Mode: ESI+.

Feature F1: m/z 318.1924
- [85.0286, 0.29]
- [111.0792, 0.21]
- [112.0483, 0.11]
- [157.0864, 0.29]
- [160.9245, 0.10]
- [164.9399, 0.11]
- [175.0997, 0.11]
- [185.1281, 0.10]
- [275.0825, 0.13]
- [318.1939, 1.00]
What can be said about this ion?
Ion formula C15H28NO6+; adduct and structure open. A better scan would help confirm this. Retention 2.7 min.

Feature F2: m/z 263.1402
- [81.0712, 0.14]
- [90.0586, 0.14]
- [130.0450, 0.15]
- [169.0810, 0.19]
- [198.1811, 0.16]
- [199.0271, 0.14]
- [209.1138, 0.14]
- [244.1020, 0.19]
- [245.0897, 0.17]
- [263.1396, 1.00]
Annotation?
Best ion formula, uncertain: C14H19N2O3+. A better scan would help confirm this. Much of the strong signal is not assigned to this ion. Retention 2.8 min.

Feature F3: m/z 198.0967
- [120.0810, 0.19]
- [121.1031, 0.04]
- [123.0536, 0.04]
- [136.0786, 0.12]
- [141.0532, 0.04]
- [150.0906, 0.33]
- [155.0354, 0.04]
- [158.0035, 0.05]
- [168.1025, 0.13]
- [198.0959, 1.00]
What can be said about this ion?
By mass alone: 120.0810 C8H10N+. Often a marker: 120.0810 (phenylalanine immonium); isomers are possible. Retention 2.8 min.

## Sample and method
Sample origin: Homo sapiens
Instrument: maXis 4G
Preparation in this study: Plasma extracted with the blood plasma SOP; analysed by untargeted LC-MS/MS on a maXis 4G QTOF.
Clinical group: healthy
Material: blood plasma
Study: Nobel twin study blood plasma
